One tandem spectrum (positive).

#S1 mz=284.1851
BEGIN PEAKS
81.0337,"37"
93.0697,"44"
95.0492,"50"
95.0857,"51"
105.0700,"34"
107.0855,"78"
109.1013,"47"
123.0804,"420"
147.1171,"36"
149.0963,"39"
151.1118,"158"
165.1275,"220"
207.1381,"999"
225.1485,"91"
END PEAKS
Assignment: Low-mass fragments fit 165.1275 C11H17O+, 151.1118 C10H15O+, 123.0804 C8H11O+, 107.0855 C8H11+, 95.0857 C7H11+, 95.0492 C6H7O+. No formula scored well. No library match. Retention time: 8.7 min.

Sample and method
Source given for the study: environmental samples
Mass spectrometer: Q Exactive
Study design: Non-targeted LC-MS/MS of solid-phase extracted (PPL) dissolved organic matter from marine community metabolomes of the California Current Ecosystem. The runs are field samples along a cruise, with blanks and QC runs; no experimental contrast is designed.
Latitude and longitude as deposited: 34.85 N, 121.53 W
Method: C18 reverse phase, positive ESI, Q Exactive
Material: seawater dissolved organic matter
Extract: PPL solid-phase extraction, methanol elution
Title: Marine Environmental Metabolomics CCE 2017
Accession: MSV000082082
